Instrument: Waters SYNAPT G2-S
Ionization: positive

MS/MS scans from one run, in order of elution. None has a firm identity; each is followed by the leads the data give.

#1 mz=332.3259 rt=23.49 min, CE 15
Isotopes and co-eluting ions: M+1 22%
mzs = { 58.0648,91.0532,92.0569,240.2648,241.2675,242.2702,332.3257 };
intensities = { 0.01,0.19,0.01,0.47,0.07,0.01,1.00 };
Candidate ion formulas, none certain: C18H42N3O2+ 0.11.

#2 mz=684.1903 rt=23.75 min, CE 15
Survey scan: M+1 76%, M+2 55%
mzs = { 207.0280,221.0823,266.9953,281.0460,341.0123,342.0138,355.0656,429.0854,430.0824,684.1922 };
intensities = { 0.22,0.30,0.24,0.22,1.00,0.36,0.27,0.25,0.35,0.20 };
Candidate ion formulas, none certain: C33H34NO15+ 0.21.

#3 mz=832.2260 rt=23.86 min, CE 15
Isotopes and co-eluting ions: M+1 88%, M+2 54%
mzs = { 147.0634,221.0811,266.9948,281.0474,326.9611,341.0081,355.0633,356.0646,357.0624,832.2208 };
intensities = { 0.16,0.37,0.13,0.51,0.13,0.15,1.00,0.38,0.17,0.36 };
Reads as siloxane background ion. Estimated probability 0.95.

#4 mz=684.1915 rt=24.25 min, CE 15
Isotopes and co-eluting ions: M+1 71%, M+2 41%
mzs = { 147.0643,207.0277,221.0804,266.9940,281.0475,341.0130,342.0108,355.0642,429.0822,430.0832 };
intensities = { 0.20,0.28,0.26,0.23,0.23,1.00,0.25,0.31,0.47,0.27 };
Candidate ion formulas, none certain: C33H34NO15+ 0.21.

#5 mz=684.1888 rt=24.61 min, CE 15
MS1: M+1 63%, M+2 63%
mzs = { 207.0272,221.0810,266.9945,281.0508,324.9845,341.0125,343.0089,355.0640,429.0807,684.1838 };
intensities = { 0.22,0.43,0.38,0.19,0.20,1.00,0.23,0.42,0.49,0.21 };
Reads as siloxane background ion. A better scan would help confirm this. Estimated probability 0.93.

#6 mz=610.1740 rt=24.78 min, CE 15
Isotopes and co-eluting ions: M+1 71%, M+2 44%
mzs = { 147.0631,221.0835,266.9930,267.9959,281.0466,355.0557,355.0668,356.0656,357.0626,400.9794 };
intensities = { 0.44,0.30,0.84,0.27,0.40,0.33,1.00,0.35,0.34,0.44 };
Reads as siloxane background ion. Estimated probability 0.95.

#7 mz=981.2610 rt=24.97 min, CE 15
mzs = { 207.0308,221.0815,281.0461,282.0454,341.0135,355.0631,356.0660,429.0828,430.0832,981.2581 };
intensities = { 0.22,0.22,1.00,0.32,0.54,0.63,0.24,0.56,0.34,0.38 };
Reads as siloxane background ion. A better scan would help confirm this. Estimated probability 0.92.
